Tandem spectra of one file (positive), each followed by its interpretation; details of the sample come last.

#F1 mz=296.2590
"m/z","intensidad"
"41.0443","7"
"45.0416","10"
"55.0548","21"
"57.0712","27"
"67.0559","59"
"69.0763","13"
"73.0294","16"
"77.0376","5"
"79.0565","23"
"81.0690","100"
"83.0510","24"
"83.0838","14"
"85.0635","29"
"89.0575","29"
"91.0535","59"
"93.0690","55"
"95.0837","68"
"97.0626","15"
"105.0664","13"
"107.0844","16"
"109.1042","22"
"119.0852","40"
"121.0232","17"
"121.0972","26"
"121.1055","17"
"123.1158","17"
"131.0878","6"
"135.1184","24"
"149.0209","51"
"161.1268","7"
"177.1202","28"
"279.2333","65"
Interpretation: Composition C18H34NO2+; not identified further. A better scan would help confirm this. Much of the strong signal is not assigned to this ion. Elutes at 5.0 min.

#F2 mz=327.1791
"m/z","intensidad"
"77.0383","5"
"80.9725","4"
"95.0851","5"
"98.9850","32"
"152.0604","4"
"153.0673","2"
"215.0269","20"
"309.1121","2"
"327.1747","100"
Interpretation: Fragments with one fitting formula: 95.0851 C7H11+, 77.0383 C6H5+. Elutes at 4.9 min.

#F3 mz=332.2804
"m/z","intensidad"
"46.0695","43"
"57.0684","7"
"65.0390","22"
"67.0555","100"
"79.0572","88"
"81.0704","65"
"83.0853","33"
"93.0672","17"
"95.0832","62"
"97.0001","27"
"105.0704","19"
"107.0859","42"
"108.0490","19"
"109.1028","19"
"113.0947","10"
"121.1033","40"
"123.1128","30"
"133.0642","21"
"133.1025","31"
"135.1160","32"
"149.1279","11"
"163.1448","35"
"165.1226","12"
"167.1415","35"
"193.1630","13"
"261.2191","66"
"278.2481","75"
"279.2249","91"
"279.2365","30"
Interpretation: Best ion formula, uncertain: C18H38NO4+. Elutes at 4.9 min.

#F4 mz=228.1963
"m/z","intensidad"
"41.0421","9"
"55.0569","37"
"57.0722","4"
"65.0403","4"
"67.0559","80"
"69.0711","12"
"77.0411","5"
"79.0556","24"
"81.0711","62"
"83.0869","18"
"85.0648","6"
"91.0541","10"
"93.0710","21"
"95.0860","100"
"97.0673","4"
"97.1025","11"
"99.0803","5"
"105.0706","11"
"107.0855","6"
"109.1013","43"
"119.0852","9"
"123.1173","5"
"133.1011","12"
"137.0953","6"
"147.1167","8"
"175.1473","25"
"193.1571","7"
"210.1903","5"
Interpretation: Composition C13H26NO2+; not identified further. A better scan would help confirm this. Elutes at 5.1 min.

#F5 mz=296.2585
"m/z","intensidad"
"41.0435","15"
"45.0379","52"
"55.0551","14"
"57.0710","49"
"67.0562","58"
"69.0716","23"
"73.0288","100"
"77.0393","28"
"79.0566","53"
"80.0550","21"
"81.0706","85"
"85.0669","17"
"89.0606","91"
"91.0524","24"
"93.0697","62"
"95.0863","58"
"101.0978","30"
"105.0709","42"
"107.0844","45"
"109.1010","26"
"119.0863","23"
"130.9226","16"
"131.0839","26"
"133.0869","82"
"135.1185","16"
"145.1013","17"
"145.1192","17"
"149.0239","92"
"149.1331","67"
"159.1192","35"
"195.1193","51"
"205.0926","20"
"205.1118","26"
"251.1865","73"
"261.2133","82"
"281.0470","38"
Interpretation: Best ion formula, uncertain: C18H34NO2+. Much of the strong signal is not assigned to this ion. Elutes at 4.9 min.

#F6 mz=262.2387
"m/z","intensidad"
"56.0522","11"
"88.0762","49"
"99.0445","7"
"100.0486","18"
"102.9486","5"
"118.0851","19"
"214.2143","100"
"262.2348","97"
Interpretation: Fragments with one fitting formula: 88.0762 C4H10NO+. Elutes at 5.1 min.

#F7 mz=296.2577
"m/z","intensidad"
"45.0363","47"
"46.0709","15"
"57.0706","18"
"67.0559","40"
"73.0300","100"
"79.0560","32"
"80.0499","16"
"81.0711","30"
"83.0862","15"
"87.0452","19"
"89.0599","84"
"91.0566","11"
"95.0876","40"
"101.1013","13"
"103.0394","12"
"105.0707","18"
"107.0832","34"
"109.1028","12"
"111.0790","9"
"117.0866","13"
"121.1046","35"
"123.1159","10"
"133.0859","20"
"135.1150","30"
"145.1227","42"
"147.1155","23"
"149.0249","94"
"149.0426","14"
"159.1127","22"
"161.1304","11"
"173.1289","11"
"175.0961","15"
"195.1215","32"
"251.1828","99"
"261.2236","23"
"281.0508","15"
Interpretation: Best ion formula, uncertain: C18H34NO2+. A better scan would help confirm this. Much of the strong signal is not assigned to this ion. Elutes at 4.8 min.

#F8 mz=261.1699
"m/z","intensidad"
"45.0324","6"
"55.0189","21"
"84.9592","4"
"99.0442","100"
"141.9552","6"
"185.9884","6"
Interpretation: [M+H]+ of C13H24O5; best candidate, uncertain: 2-[2-(2-butoxyethoxy)ethoxy]ethyl prop-2-enoate, C=CC(=O)OCCOCCOCCOCCCC. Class: Carboxylic acids and derivatives. (p = 0.63). Elutes at 4.9 min.
Structure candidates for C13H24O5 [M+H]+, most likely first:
- 2-[2-(2-butoxyethoxy)ethoxy]ethyl prop-2-enoate, C=CC(=O)OCCOCCOCCOCCCC, p=0.63
- none of these, p=0.37
Annotated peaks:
- 99.0442: C5H7O2+
- 55.0189: C3H3O+
- 45.0324: C2H5O+

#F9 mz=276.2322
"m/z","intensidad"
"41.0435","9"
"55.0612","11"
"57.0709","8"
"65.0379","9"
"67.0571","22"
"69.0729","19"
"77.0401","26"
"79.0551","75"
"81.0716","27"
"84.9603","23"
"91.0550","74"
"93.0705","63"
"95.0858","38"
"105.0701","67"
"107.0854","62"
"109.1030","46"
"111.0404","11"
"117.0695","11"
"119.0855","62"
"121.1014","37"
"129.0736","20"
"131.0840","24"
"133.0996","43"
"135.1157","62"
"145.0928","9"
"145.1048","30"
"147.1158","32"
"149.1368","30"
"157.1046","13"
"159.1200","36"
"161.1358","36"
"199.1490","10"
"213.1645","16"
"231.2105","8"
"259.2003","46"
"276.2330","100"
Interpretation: Composition C18H30NO+; not identified further. A better scan would help confirm this. (p = 0.95). Elutes at 4.7 min.
Annotated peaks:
- 276.2330: C18H30NO+ precursor
- 231.2105: C17H27+ (CH3NO lost)
- 213.1645: C16H21+ (C2H9NO lost)
- 199.1490: C15H19+ (C3H11NO lost)
- 147.1158: C11H15+
- 121.1014: C9H13+
- 119.0855: C9H11+
- 117.0695: C9H9+
- 107.0854: C8H11+
- 105.0701: C8H9+
- 95.0858: C7H11+
- 93.0705: C7H9+
- 91.0550: C7H7+
- 79.0551: C6H7+
- 65.0379: C5H5+
- 57.0709: C4H9+

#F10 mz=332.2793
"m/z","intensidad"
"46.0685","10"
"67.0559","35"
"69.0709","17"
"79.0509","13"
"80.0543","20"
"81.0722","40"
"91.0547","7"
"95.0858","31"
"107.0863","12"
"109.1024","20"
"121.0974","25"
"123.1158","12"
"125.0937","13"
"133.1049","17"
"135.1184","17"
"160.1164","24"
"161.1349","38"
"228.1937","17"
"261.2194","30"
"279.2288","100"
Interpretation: Best ion formula, uncertain: C18H38NO4+. A better scan would help confirm this. Much of the strong signal is not assigned to this ion. Elutes at 5.1 min.

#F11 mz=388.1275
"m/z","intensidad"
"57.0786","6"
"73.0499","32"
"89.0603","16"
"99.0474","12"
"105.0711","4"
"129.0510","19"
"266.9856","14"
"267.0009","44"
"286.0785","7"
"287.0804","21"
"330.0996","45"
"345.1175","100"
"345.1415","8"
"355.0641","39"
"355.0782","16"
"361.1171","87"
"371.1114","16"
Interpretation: Mass differences fit HCN to 361.1171. Fragments with one fitting formula: 89.0603 C4H9O2+. Elutes at 5.0 min.

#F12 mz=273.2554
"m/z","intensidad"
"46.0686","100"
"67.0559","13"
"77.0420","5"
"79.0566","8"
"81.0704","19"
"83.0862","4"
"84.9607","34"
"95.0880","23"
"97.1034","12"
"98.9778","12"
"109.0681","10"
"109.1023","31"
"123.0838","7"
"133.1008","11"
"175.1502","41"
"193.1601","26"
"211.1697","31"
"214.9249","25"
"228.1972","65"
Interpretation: Mass differences fit C2H7N to 228.1972. Fragments with one fitting formula: 133.1008 C10H13+, 109.1023 C8H13+, 81.0704 C6H9+. Elutes at 5.1 min.

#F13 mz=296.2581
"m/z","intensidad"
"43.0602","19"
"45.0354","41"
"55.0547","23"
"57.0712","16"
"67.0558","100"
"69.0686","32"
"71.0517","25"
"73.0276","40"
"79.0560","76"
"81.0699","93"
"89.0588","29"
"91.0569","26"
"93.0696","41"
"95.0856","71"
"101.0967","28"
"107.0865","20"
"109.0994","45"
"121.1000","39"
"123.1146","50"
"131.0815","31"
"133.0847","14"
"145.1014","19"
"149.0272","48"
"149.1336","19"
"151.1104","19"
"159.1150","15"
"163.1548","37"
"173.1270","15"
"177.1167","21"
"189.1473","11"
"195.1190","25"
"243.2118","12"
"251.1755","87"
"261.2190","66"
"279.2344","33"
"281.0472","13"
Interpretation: Composition C18H34NO2+; not identified further. A better scan would help confirm this. Much of the strong signal is not assigned to this ion. Elutes at 4.9 min.

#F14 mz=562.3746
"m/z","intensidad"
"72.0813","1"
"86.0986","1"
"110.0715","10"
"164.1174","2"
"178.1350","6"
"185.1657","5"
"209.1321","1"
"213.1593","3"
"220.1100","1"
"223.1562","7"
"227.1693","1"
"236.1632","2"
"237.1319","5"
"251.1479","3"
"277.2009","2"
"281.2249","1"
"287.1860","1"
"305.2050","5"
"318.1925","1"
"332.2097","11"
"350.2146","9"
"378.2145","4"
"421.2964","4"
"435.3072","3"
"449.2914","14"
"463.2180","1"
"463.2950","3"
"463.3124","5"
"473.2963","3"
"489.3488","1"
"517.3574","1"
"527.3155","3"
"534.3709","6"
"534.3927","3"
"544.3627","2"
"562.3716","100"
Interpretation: Best ion formula, uncertain: C28H48N7O5+. A better scan would help confirm this. (p = 0.70). Elutes at 4.7 min.
Annotated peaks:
- 562.3716: C28H48N7O5+ precursor
- 544.3627: C28H46N7O4+ (H2O lost)
- 463.3124: C24H41N5O4+•
- 449.2914: C27H37N4O2+
- 435.3072: C22H39N6O3+
- 378.2145: C18H28N5O4+
- 350.2146: C12H28N7O5+
- 318.1925: C16H24N5O2+
- 281.2249: C21H29+
- 223.1562: C11H19N4O+
- 213.1593: C11H21N2O2+
- 209.1321: C16H17+
- 185.1657: C10H21N2O+
- 164.1174: C9H14N3+
- 110.0715: C5H8N3+
- 72.0813: C4H10N+

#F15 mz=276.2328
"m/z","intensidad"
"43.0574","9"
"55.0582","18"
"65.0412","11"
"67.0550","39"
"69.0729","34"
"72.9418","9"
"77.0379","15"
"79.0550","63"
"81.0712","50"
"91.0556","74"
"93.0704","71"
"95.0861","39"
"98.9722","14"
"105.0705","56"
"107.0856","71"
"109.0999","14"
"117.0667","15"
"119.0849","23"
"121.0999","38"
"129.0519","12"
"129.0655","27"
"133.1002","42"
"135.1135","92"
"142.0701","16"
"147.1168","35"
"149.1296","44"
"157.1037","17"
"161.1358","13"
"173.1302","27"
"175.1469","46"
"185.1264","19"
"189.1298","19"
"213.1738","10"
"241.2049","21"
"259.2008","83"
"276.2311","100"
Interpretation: Composition C18H30NO+; not identified further. A better scan would help confirm this. Elutes at 4.7 min.

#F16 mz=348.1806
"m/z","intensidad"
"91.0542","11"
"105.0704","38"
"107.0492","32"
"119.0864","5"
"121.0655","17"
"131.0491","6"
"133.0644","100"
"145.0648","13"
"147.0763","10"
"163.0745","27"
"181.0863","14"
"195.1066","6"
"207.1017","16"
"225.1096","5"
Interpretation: C19H26NO5+; most likely C19H22O5 as [M+NH4]+. No structure assigned. (p = 0.74). Elutes at 4.8 min.
Structure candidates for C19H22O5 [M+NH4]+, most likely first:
- OCC(O)COc1ccc(Cc2ccc(OCC3CO3)cc2)cc1, p=0.09
- OCC(O)COc1ccccc1Cc1ccccc1OCC1CO1, p=0.06
- OCC(O)COc1ccccc1Cc1ccc(OCC2CO2)cc1, p=0.05
- none of these, p=0.80
Annotated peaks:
- 207.1017: C12H15O3+
- 181.0863: C10H13O3+
- 163.0745: C10H11O2+
- 145.0648: C10H9O+
- 133.0644: C9H9O+
- 131.0491: C9H7O+
- 121.0655: C8H9O+
- 119.0864: C9H11+
- 107.0492: C7H7O+
- 105.0704: C8H9+
- 91.0542: C7H7+

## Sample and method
Source given for the study: unidentified soil organisms
MS platform: TripleTOF 5600
Study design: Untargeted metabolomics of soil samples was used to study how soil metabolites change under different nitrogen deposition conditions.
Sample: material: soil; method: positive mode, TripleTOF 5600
Dataset: Nitrogen deposition soil samples
Tags: untargeted soil metabolomics
Repository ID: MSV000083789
